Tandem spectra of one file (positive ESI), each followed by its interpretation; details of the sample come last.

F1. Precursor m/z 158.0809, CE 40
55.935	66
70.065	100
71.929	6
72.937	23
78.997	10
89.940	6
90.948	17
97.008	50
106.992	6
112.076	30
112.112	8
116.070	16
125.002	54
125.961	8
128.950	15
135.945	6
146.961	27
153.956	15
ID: Ion C7H12NO3+, likely [M+H]+ of C7H11NO3; structure open. Some main peaks are unassigned, so the spectrum may be mixed. The spectrum may be mixed. tR 6.5 min.

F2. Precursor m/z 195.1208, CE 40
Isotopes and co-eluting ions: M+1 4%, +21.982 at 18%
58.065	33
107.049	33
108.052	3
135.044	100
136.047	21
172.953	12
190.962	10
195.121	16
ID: [M]+ of C11H16NO2; best candidate, uncertain: (4-carboxyphenyl)methyl-trimethylazanium, C[N+](C)(C)Cc1ccc(C(=O)O)cc1. What was isolated is the M+1 isotope of that ion. Confidence 0.53. tR 6.5 min.

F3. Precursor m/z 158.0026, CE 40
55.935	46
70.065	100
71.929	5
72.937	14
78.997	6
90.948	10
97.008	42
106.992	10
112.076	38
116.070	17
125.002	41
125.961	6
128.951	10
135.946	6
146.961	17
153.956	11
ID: Reads as inorganic or metal-containing ion. This scan alone may not settle the call. Confidence 0.78. The spectrum may be mixed. tR 6.5 min.

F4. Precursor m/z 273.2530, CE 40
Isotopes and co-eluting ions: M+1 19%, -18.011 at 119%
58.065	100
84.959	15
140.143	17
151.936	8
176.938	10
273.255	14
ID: Ion formula probably C15H33N2O2+. Confidence 0.76. tR 6.5 min.
Peak formulas, by exact mass: 273.255 = C15H33N2O2+ precursor; 140.143 = C9H18N+; 58.065 = C3H8N+

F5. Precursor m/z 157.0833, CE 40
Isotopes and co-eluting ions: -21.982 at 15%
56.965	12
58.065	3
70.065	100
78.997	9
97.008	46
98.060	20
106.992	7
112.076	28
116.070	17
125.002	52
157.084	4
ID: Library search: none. No formula scored well. tR 6.6 min.

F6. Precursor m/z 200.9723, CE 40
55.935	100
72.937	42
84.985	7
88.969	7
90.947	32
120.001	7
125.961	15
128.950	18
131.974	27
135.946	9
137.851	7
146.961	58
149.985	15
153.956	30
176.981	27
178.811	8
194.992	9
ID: Reads as inorganic or metal-containing ion. Confidence 0.80. The spectrum may be mixed. tR 6.6 min.

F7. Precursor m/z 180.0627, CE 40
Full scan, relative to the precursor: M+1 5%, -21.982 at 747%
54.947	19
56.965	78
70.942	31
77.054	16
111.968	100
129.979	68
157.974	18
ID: Composition C7H11NNaO3+; not identified further. This ion alone may not settle the call. Some main peaks are unassigned, so the spectrum may be mixed. tR 6.6 min.

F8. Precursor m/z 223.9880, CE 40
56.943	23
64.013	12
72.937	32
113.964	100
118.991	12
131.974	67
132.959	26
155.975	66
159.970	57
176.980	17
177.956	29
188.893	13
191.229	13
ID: Reads as inorganic or metal-containing ion. Confidence 0.80. The spectrum may be mixed. tR 6.6 min.

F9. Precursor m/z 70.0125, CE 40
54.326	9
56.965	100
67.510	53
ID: Reads as inorganic or metal-containing ion. This scan alone may not settle the call. Confidence 0.78. tR 6.6 min.

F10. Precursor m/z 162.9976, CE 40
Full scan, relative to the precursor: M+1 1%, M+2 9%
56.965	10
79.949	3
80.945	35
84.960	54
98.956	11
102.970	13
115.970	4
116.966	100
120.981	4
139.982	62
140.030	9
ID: Reads as inorganic or metal-containing ion. This scan alone may not settle the call. Confidence 0.78. tR 6.6 min.

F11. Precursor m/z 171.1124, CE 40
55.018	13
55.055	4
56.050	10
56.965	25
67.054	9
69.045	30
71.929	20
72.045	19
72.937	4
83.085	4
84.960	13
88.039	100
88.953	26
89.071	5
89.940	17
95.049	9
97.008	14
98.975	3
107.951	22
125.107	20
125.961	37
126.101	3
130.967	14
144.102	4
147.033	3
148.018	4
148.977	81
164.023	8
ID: [M+H]+ of C8H14N2O2; a weak lead is 2-(cyanomethylamino)-4-methylpentanoic acid, CC(C)CC(NCC#N)C(=O)O or something close to it. Some main peaks are unassigned, so the spectrum may be mixed. The spectrum may be mixed. tR 6.6 min.

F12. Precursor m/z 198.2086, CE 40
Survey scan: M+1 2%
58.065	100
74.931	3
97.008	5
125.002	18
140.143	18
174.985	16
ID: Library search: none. No formula scored well. tR 6.6 min.

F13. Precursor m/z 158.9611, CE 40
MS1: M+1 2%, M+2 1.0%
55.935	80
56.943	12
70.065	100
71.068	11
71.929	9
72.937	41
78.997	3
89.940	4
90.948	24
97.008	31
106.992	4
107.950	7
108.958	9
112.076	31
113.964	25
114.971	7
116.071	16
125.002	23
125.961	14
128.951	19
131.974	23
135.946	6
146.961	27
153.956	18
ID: Probably not a sample metabolite as such: iron adduct ion, FeC3H5NO3+. Confidence 0.97. tR 6.7 min.

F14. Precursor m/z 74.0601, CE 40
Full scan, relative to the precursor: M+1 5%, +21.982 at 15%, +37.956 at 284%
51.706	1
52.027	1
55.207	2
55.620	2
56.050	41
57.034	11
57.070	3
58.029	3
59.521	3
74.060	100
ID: Ion C3H8NO+, likely [M+H]+ of C3H7NO; structure open. Confidence 0.94. tR 6.7 min.
Peak formulas, by exact mass: 74.060 = C3H8NO+ precursor; 58.029 = C2H4NO+ (CH4 lost); 57.034 = C3H5O+ (NH3 lost); 56.050 = C3H6N+ (H2O lost)
Ranked candidates for C3H7NO [M+H]+: Aminoacetone, CC(=O)CN 0.24; Acetone oxime, CC(C)=NO 0.06; N-Methylacetamide, CNC(C)=O 0.03; 3-Aminopropanal, NCCC=O 0.03; something else 0.64

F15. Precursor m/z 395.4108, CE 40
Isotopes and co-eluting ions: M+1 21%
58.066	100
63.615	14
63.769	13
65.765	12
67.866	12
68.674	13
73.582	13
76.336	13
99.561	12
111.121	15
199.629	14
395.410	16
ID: Composition C24H51N4+; not identified further. This scan alone may not settle the call. Some main peaks are unassigned, so the spectrum may be mixed. tR 6.7 min.

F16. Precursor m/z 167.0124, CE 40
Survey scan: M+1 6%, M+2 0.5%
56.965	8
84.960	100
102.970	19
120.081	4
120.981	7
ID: Probably not a sample metabolite as such: calcium adduct ion, CaC5H7N2O2+. Confidence 0.86. tR 6.7 min.

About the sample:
Species: Canis lupus familiaris
Acquired on: Thermo Q Exactive Orbitrap
Material: serum
This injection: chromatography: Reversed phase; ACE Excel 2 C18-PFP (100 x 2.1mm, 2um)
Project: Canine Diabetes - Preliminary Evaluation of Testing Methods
